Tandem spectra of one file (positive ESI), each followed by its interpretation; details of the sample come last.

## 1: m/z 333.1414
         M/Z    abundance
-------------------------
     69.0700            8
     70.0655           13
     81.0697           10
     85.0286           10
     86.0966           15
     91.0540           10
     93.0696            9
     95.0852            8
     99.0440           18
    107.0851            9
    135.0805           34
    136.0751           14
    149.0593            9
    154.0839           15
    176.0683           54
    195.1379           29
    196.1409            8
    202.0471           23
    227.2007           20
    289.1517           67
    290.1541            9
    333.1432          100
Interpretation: Ion formula probably C15H22N2NaO5+. Retention 3.9 min.
Fragment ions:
69.0700: C5H9+
70.0655: C4H8N+
81.0697: C6H9+
85.0286: C4H5O2+
86.0966: C5H12N+
91.0540: C7H7+
93.0696: C7H9+
95.0852: C7H11+
99.0440: C5H7O2+
107.0851: C8H11+
135.0805: C9H11O+
136.0751: C8H10NO+
149.0593: C9H9O2+
154.0839: C6H13NNaO2+
176.0683: C8H11NNaO2+
195.1379: C12H19O2+
202.0471: C9H9NNaO3+
289.1517: C14H22N2NaO3+ (CO2 lost)
333.1432: precursor

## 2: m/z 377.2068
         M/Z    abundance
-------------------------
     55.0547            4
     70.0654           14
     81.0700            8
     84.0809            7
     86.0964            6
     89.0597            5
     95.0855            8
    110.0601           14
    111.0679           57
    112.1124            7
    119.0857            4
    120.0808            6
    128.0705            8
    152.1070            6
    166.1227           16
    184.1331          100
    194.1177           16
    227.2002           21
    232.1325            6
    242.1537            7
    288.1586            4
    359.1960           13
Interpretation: Likely formula C20H28N2O5 ([M+H]+, ion C20H29N2O5+). Retention 4.1 min.
Fragment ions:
55.0547: C4H7+
70.0654: C4H8N+
81.0700: C6H9+
84.0809: C5H10N+
86.0964: C5H12N+
95.0855: C7H11+
110.0601: C6H8NO+
112.1124: C7H14N+
119.0857: C9H11+
120.0808: C8H10N+
128.0705: C6H10NO2+
152.1070: C9H14NO+
166.1227: C10H16NO+
184.1331: C10H18NO2+
194.1177: C11H16NO2+
232.1325: C14H18NO2+
242.1537: C16H20NO+
288.1586: C17H22NO3+ (C3H7NO2 lost)
359.1960: C20H27N2O4+ (H2O lost)

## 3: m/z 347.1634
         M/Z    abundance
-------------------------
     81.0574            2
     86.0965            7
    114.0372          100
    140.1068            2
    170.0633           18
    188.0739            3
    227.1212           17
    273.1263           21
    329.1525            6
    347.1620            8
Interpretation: Likely formula C15H26N2O5S ([M+H]+, ion C15H27N2O5S+). Retention 4.0 min.
Fragment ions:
86.0965: C5H12N+
114.0372: C5H8NS+
170.0633: C8H12NOS+
227.1212: C11H19N2OS+
273.1263: C12H21N2O3S+ (C3H6O2 lost)
329.1525: C15H25N2O4S+ (H2O lost)
347.1620: precursor

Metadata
Organism or sample type: Homo sapiens
MS platform: Q Exactive
Study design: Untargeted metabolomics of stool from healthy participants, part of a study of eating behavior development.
Material: stool
Extract: ethanol-water (9:1)
Clinical group: healthy
Method: C18 RP-UHPLC, Q Exactive, positive mode
Title: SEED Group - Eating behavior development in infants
Tags: Metabolomics
Repository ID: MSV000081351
